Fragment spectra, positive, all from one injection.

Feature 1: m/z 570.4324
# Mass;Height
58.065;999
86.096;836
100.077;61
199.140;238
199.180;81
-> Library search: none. No formula scored well. Small ions: 86.096 C5H12N+, 58.065 C3H8N+. tR 72 s.

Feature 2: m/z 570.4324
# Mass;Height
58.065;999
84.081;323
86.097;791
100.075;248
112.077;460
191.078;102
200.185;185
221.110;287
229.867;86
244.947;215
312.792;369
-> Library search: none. No formula scored well. Small ions: 86.097 C5H12N+, 84.081 C5H10N+, 58.065 C3H8N+. tR 77 s.

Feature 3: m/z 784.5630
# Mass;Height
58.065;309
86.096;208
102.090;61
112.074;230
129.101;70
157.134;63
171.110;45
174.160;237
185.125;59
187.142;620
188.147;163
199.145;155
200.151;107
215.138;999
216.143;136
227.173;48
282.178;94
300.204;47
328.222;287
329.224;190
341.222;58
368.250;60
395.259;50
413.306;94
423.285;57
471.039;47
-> Tentative composition C38H74N9O8+. (p = 0.53). tR 72 s.

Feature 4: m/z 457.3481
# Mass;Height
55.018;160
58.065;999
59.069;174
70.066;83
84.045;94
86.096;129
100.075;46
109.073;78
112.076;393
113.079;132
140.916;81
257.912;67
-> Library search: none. No formula scored well. Small ions: 112.076 C6H10NO+, 58.065 C3H8N+, 55.018 C3H3O+. tR 72 s.

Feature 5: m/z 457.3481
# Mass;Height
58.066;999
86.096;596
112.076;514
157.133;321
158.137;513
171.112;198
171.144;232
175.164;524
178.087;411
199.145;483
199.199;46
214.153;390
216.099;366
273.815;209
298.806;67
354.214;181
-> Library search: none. No formula scored well. Small ions: 86.096 C5H12N+, 58.066 C3H8N+. tR 78 s.

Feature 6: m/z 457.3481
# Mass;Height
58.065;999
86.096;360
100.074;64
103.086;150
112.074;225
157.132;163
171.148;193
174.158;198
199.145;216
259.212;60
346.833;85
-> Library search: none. No formula scored well. Small ions: 103.086 C4H11N2O+, 86.096 C5H12N+, 58.065 C3H8N+. tR 72 s.

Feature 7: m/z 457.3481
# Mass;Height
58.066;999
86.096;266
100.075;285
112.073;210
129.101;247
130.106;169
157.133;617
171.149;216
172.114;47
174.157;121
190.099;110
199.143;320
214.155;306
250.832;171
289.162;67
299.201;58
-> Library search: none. No formula scored well. Small ions: 86.096 C5H12N+, 58.066 C3H8N+. tR 73 s.

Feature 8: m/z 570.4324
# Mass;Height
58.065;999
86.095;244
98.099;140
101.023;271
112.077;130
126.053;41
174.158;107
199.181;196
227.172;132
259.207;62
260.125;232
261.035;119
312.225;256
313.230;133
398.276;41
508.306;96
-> Tentative composition C28H56N7O5+. (p = 0.58). tR 77 s.

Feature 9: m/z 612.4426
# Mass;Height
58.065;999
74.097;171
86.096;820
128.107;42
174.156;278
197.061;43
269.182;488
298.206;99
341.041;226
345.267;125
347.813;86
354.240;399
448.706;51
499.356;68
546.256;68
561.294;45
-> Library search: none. No formula scored well. Small ions: 86.096 C5H12N+, 74.097 C4H12N+, 58.065 C3H8N+. tR 78 s.

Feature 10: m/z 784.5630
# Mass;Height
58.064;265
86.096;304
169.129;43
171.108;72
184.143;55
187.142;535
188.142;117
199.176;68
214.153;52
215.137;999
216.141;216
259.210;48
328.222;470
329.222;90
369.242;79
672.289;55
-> Tentative composition C38H74N9O8+. (p = 0.53). tR 74 s.

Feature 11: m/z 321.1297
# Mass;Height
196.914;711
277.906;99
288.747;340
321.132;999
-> Tentative composition C15H22NaO6+. This scan alone may not settle the call. tR 77 s.

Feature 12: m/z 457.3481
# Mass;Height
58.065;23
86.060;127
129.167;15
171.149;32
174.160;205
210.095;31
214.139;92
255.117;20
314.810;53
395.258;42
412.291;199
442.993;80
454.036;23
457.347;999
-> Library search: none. No formula scored well. Precursor loses C2H7N to 412.291. Small ions: 174.160 C8H20N3O+, 86.060 C4H8NO+, 58.065 C3H8N+. tR 72 s.

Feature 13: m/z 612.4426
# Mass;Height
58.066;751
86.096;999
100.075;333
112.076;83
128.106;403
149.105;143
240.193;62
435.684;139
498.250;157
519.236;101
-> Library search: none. Candidate ion formulas, none certain: C32H63NNaO8+ (80% of fragment height); C41H58NO3+ (72% of fragment height). Small ions: 112.076 C6H10NO+, 86.096 C5H12N+, 58.066 C3H8N+. tR 78 s.

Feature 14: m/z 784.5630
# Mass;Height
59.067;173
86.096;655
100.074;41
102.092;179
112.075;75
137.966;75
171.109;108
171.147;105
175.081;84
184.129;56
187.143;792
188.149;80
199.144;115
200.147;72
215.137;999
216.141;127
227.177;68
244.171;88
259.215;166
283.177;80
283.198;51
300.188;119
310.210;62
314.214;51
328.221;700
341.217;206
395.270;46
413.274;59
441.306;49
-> Tentative composition C38H74N9O8+. (p = 0.53). tR 76 s.

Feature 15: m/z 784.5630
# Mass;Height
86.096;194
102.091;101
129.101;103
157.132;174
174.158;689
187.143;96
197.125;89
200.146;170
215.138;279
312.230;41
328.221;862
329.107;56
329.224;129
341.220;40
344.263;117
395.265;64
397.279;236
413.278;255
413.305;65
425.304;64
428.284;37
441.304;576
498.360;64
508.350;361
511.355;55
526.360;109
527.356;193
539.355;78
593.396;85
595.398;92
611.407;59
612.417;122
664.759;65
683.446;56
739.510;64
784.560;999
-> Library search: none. No formula scored well. Small ions: 102.091 C5H12NO+, 86.096 C5H12N+. tR 74 s.

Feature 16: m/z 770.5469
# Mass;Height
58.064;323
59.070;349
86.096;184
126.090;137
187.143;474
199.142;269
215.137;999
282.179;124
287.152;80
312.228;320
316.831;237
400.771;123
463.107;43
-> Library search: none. No formula scored well. Small ions: 86.096 C5H12N+, 58.064 C3H8N+. tR 75 s.

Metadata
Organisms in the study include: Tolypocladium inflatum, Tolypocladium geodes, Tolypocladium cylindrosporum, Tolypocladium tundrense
Acquired on: 6545 Q-TOF LC/MS
Study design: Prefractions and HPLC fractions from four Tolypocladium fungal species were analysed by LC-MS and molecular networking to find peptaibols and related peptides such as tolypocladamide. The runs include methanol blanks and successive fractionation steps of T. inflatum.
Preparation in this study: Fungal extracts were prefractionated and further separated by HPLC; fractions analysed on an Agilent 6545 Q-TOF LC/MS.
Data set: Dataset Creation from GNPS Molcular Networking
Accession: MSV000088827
